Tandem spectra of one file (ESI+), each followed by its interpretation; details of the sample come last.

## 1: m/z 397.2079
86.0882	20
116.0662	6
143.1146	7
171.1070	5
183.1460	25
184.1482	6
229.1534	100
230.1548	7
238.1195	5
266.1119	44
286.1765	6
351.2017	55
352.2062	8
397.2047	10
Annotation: Likely formula C18H28N4O6 ([M+H]+, ion C18H29N4O6+). This scan alone may not settle the call. Estimated probability 0.71. Elutes at 147 s.
Peaks:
m/z 229.1534 C11H21N2O3+ (loss of C7H8N2O3)
m/z 266.1119 C12H16N3O4+ (loss of C6H13NO2)
m/z 351.2017 C17H27N4O4+ (loss of CH2O2)
m/z 397.2047 C18H29N4O6+ (precursor)

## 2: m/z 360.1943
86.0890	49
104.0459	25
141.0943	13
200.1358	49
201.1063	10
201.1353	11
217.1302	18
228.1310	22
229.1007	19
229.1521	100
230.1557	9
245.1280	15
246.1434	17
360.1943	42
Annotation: Tentative composition C16H30N3O4S+. Elutes at 147 s.

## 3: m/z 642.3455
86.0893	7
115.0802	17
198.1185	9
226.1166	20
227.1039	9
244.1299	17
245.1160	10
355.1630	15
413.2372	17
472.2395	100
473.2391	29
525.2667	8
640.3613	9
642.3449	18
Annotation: Likely formula C28H47N7O10 ([M+H]+, ion C28H48N7O10+). This scan alone may not settle the call. Estimated probability 0.87. Elutes at 148 s.
Peaks:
m/z 227.1039 C11H11N6+
m/z 245.1160 C15H17O3+
m/z 355.1630 C17H25NO7+•
m/z 642.3449 C28H48N7O10+ (precursor)

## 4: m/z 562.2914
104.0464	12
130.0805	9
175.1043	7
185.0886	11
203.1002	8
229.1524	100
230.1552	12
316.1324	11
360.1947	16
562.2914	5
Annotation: Likely formula C24H43N5O8S ([M+H]+, ion C24H44N5O8S+). Estimated probability 0.90. Elutes at 152 s.
Peaks:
m/z 316.1324 C13H22N3O4S+
m/z 360.1947 C16H30N3O4S+
m/z 562.2914 C24H44N5O8S+ (precursor)

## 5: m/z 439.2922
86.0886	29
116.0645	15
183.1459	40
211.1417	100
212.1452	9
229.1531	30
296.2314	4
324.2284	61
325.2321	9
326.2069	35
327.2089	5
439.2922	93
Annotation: The ion is C22H39N4O5+. This scan alone may not settle the call. Elutes at 157 s.

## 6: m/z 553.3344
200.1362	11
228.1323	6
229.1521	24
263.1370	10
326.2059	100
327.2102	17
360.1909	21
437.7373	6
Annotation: Tentatively CCC(C)C(NC(=O)C(N)CC(N)=O)C(=O)N1CCCC1C(=O)N1CCCC1C(=O)NC(CC(C)C)C(=O)O or a related isomer (C26H44N6O7, [M+H]+). Estimated probability 0.52. Elutes at 158 s.
Chance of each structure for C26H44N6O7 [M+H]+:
CCC(C)C(NC(=O)C(N)CC(N)=O)C(=O)N1CCCC1C(=O)N1CCCC1C(=O)NC(CC(C)C)C(=O)O 0.36
CCC(C)C(NC(=O)C1CCCN1C(=O)C1CCCN1C(=O)C(NC(=O)C(N)CC(N)=O)C(C)CC)C(=O)O (in silico) 0.05
CC(C)CC(NC(=O)C1CCCN1C(=O)C1CCCN1C(=O)C(NC(=O)C(N)CCC(N)=O)C(C)C)C(=O)O (in silico) 0.03
something else 0.56
Peaks:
m/z 326.2059 C16H28N3O4+
m/z 360.1909 C19H26N3O4+ (loss of C7H19N3O3)

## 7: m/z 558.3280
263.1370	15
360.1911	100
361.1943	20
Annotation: [M+H]+ of C29H43N5O6; probably CC(C)C(N)C(=O)NC(C(=O)N1CCCC1C(=O)N1CCCC1C(=O)NC(Cc1ccccc1)C(=O)O)C(C)C or a near isomer. Estimated probability 0.77. Elutes at 159 s.
Chance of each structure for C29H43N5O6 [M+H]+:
CC(C)C(N)C(=O)NC(C(=O)N1CCCC1C(=O)N1CCCC1C(=O)NC(Cc1ccccc1)C(=O)O)C(C)C 0.77
something else 0.23
Peaks:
m/z 360.1911 C19H26N3O4+ (loss of C10H18N2O2)

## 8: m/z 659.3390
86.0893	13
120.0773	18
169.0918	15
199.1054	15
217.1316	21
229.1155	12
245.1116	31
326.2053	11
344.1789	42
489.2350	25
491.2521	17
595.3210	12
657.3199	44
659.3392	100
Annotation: Tentative composition C32H47N6O9+. Estimated probability 0.56. Elutes at 159 s.
Chance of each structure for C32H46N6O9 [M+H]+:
CC(NC(=O)C(N)C(C)C)C(=O)N1CCCC1C(=O)NC(Cc1ccccc1)C(=O)N1CCCC1C(=O)NC(CCC(=O)O)C(=O)O 0.07
CC(NC(=O)C1CCCN1)C(=O)NC(Cc1ccccc1)C(=O)N1CCCC1C(=O)NC(CCCCNC(=O)CCC(=O)O)C(=O)O (in silico) 0.05
something else 0.88
Peaks:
m/z 120.0773 C3H10N3O2+
m/z 199.1054 C7H13N5O2+•
m/z 229.1155 C8H15N5O3+•
m/z 245.1116 C10H17N2O5+
m/z 326.2053 C16H28N3O4+
m/z 595.3210 C31H43N6O6+ (loss of CH2O2 + H2O)
m/z 659.3392 C32H47N6O9+ (precursor)

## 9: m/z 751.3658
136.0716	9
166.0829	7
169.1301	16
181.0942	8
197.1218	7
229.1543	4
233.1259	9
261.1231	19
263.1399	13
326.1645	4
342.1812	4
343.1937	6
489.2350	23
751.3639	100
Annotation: Tentative composition C38H51N6O10+. Estimated probability 0.76. Elutes at 159 s.
Chance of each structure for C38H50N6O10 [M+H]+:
CC(C)C(NC(=O)C(N)Cc1ccc(O)cc1)C(=O)N1CCCC1C(=O)NC(CCC(=O)O)C(=O)N1CCCC1C(=O)NC(Cc1ccccc1)C(=O)O 0.15
CC(C)C(NC(=O)C1CCCN1C(=O)C(N)Cc1ccc(O)cc1)C(=O)NC(CCC(=O)O)C(=O)N1CCCC1C(=O)NC(Cc1ccccc1)C(=O)O 0.15
something else 0.70
Peaks:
m/z 136.0716 C3H10N3O3+
m/z 229.1543 C11H21N2O3+
m/z 261.1231 C14H17N2O3+
m/z 263.1399 C14H19N2O3+
m/z 342.1812 C19H24N3O3+
m/z 751.3639 C38H51N6O10+ (precursor)

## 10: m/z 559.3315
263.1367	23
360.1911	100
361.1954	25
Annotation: [M+H]+ of C29H43N5O6; probably CC(C)C(N)C(=O)NC(C(=O)N1CCCC1C(=O)N1CCCC1C(=O)NC(Cc1ccccc1)C(=O)O)C(C)C or a near isomer. The selected precursor is its M+1 isotope peak. Estimated probability 0.73. Elutes at 160 s.

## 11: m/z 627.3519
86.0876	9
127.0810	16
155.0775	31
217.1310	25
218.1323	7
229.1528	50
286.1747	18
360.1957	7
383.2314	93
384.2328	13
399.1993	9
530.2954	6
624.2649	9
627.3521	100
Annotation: Tentatively Isoleucine, L-prolyl-phenylalanyl-prolylglycyl-prolyl-, CCC(C)C(NC(=O)C1CCCN1C(=O)CNC(=O)C1CCCN1C(=O)C(Cc1ccccc1)NC(=O)C1CCCN1)C(=O)O or a related isomer (C32H46N6O7, [M+H]+). Class: Polypeptides. Estimated probability 0.69. Elutes at 161 s.
Chance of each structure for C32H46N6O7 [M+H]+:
Isoleucine, L-prolyl-phenylalanyl-prolylglycyl-prolyl-, CCC(C)C(NC(=O)C1CCCN1C(=O)CNC(=O)C1CCCN1C(=O)C(Cc1ccccc1)NC(=O)C1CCCN1)C(=O)O 0.69
CC(C)CC(NC(=O)C1CCCN1C(=O)CNC(=O)C1CCCN1C(=O)C(Cc1ccccc1)NC(=O)C1CCCN1)C(=O)O (in silico) 0.03
something else 0.28
Peaks:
m/z 286.1747 C13H24N3O4+
m/z 360.1957 C24H26NO2+
m/z 383.2314 C23H31N2O3+
m/z 530.2954 C27H40N5O6+ (loss of C5H7NO)
m/z 627.3521 C32H47N6O7+ (precursor)

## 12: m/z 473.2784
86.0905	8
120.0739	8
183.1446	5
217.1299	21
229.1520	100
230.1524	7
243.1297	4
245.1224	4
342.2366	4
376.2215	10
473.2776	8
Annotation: Tentative composition C25H37N4O5+. This scan alone may not settle the call. Some main peaks are unassigned, so the spectrum may be mixed. Elutes at 161 s.

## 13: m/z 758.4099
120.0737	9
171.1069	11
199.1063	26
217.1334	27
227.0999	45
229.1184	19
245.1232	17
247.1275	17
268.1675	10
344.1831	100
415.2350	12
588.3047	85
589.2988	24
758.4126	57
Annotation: Likely formula C37H55N7O10 ([M+H]+, ion C37H56N7O10+). Estimated probability 0.85. Elutes at 162 s.
Chance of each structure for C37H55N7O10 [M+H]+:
CC(NC(=O)C(N)C(C)C)C(=O)N1CCCC1C(=O)NC(Cc1ccccc1)C(=O)N1CCCC1C(=O)NC(CCC(=O)O)C(=O)NC(C(=O)O)C(C)C (in silico) 0.22
something else 0.78
Peaks:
m/z 199.1063 C9H15N2O3+
m/z 217.1334 C13H17N2O+
m/z 245.1232 C9H17N4O4+
m/z 758.4126 C37H56N7O10+ (precursor)

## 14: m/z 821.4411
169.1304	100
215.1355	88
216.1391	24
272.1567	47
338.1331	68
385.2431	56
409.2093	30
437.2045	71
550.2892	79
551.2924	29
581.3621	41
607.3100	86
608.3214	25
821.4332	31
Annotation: Likely formula C38H60N8O12 ([M+H]+, ion C38H61N8O12+). Estimated probability 0.90. Elutes at 164 s.
Chance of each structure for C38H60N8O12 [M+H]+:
CC(C)CC(NC(=O)C(NC(=O)C1CCCN1C(=O)C(CCC(=O)O)NC(=O)C1CCC(=O)N1)C(C)C)C(=O)NCC(=O)N1CCCC1C(=O)NC(C(=O)O)C(C)C (in silico) 0.20
something else 0.80
Peaks:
m/z 272.1567 C7H22N5O6+
m/z 821.4332 C38H61N8O12+ (precursor)

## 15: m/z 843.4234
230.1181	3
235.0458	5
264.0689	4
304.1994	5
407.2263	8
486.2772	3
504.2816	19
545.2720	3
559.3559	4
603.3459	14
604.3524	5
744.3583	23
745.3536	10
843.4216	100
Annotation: Likely formula C38H60N8O12 ([M+Na]+, ion C38H60N8NaO12+). Another ion of the same compound would help confirm this. Estimated probability 0.87. Elutes at 164 s.
Peaks:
m/z 230.1181 C14H16NO2+
m/z 744.3583 C35H50N7O11+ (loss of C3H10NNaO)
m/z 843.4216 C38H60N8NaO12+ (precursor)

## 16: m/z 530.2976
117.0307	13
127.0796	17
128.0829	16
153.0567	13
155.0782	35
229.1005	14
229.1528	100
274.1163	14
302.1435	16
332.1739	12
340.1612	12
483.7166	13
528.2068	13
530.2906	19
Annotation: Likely formula C27H39N5O6 ([M+H]+, ion C27H40N5O6+). This scan alone may not settle the call. Estimated probability 0.93. Elutes at 164 s.
Chance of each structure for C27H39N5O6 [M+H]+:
CCC(C)C(NC(=O)C1CCCN1C(=O)C(Cc1ccccc1)NC(=O)C1CCCN1C(=O)CN)C(=O)O 0.44
CC(C)CC(NC(=O)C1CCCN1C(=O)C(Cc1ccccc1)NC(=O)C1CCCN1C(=O)CN)C(=O)O 0.19
something else 0.37
Peaks:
m/z 153.0567 C11H7N+•
m/z 229.1005 C18H13+
m/z 274.1163 C14H16N3O3+
m/z 302.1435 C11H20N5O5+
m/z 340.1612 C14H22N5O5+ (loss of C13H18O)
m/z 530.2906 C27H40N5O6+ (precursor)

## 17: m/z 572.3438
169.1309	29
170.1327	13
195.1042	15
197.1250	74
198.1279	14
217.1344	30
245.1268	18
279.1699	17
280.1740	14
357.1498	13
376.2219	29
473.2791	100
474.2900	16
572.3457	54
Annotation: Tentative composition C30H46N5O6+. Estimated probability 0.63. Elutes at 166 s.
Chance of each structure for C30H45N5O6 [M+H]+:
CC(C)CC(NC(=O)C(Cc1ccccc1)NC(=O)C1CCCN1C(=O)C1CCCN1C(=O)C(N)C(C)C)C(=O)O 0.15
CC(C)CC(NC(=O)C(Cc1ccccc1)NC(=O)C1CCCN1C(=O)C(NC(=O)C1CCCN1)C(C)C)C(=O)O (in silico) 0.04
something else 0.81
Peaks:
m/z 195.1042 C14H13N+•
m/z 197.1250 C5H17N4O4+
m/z 217.1344 C13H17N2O+
m/z 245.1268 C14H17N2O2+
m/z 279.1699 C15H23N2O3+
m/z 376.2219 C20H30N3O4+ (loss of C10H16N2O2)
m/z 572.3457 C30H46N5O6+ (precursor)

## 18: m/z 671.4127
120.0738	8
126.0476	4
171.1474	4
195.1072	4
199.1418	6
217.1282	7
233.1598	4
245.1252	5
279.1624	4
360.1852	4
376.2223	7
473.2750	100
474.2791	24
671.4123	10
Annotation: Tentatively CC(C)CC(NC(=O)C(Cc1ccccc1)NC(=O)C1CCCN1C(=O)C1CCCN1C(=O)C(NC(=O)C(N)C(C)C)C(C)C)C(=O)O or a related isomer (C35H54N6O7, [M+H]+). Estimated probability 0.54. Elutes at 169 s.
Chance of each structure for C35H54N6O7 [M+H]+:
CC(C)CC(NC(=O)C(Cc1ccccc1)NC(=O)C1CCCN1C(=O)C1CCCN1C(=O)C(NC(=O)C(N)C(C)C)C(C)C)C(=O)O 0.54
CCC(C)C(NC(=O)C(Cc1ccccc1)NC(=O)C1CCCN1C(=O)C1CCCN1C(=O)C(NC(=O)C(N)C(C)C)C(C)C)C(=O)O (in silico) 0.05
something else 0.41
Peaks:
m/z 195.1072 C5H15N4O4+
m/z 217.1282 C8H17N4O3+
m/z 233.1598 C9H21N4O3+
m/z 360.1852 C14H26N5O6+
m/z 376.2223 C20H30N3O4+
m/z 473.2750 C25H37N4O5+ (loss of C10H18N2O2)
m/z 671.4123 C35H55N6O7+ (precursor)

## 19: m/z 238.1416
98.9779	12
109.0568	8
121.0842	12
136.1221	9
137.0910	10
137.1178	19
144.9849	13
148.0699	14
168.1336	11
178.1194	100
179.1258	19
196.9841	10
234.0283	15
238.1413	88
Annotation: The ion is C13H20NO3+. This scan alone may not settle the call. Some main peaks are unassigned, so the spectrum may be mixed. Elutes at 205 s.

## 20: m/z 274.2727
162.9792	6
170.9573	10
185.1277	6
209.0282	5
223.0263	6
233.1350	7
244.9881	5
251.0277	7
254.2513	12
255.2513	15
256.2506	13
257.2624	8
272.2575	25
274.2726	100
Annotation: Tentative composition C16H36NO2+. This scan alone may not settle the call. Elutes at 209 s.

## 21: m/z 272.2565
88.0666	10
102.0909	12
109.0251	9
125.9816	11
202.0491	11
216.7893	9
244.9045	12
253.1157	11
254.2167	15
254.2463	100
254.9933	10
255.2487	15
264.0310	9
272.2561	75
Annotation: Likely formula C16H33NO2 ([M+H]+, ion C16H34NO2+). This scan alone may not settle the call. Estimated probability 0.77. Elutes at 210 s.
Peaks:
m/z 102.0909 C5H12NO+ (loss of C11H22O)
m/z 254.2463 C16H32NO+ (loss of H2O)
m/z 272.2561 C16H34NO2+ (precursor)

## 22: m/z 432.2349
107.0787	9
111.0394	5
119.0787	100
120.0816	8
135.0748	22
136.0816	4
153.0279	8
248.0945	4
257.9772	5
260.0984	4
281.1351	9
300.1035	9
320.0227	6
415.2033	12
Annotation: Tentative composition C24H34NO6+. This scan alone may not settle the call. Elutes at 239 s.

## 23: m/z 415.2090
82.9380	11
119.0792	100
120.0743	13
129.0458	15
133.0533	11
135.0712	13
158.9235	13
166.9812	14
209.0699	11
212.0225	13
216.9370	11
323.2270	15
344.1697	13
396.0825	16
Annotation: Tentative composition C24H31O6+. This scan alone may not settle the call. Some main peaks are unassigned, so the spectrum may be mixed. Elutes at 240 s.

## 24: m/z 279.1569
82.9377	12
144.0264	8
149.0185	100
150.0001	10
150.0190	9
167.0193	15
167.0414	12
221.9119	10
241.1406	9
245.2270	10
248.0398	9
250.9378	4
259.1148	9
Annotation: The ion is C16H23O4+. This scan alone may not settle the call. Some main peaks are unassigned, so the spectrum may be mixed. Elutes at 303 s.

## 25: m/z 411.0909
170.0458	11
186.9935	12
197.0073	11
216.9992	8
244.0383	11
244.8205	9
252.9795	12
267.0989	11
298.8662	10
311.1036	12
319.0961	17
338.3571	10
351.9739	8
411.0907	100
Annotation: Tentative composition C20H15F3N2NaO3+. Another ion of the same compound would help confirm this. Estimated probability 0.54. Elutes at 308 s.
Peaks:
m/z 319.0961 C18H15FNNaO2+•
m/z 411.0907 C20H15F3N2NaO3+ (precursor)

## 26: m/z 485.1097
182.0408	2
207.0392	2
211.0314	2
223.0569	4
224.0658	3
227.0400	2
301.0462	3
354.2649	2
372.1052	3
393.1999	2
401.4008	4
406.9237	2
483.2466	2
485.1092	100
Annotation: Tentative composition C23H21F3N2NaO3S+. Another ion of the same compound would help confirm this. Estimated probability 0.76. Elutes at 357 s.

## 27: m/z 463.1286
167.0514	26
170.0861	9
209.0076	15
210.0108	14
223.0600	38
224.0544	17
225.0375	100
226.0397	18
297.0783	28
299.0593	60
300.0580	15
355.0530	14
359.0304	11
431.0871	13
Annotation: Tentative composition C23H22F3N2O3S+. This scan alone may not settle the call. Estimated probability 0.80. Elutes at 357 s.
Peaks:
m/z 223.0600 C9H13F2O2S+
m/z 355.0530 C18H12FN2O3S+ (loss of C5H10F2)
m/z 359.0304 C17H9F2N2O3S+ (loss of C6H13F)

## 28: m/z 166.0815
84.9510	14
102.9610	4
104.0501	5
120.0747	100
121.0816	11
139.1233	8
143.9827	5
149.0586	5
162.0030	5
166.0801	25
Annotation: Losses from the precursor: CH2O2 to 120.0747. Elutes at 382 s.

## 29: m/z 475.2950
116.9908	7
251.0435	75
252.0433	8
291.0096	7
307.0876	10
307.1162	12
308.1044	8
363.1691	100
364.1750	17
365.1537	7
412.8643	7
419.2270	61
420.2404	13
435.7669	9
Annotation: The ion is C28H44O4P+. This scan alone may not settle the call. Some main peaks are unassigned, so the spectrum may be mixed. Elutes at 391 s.

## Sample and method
Species named by the depositors: Homo sapiens
Mass spectrometer: maXis
Preparation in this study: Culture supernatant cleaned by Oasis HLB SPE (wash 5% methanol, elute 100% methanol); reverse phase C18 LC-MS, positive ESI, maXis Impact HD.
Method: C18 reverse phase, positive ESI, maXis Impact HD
Medium: tryptic soy broth
Setting: aerobic
Strain: Streptococcus intermedius F0413
Material: culture supernatant
Extract: SPE, 100% methanol elution
Project: HMP cultures full set
Tags: bacteria, cultures, gut
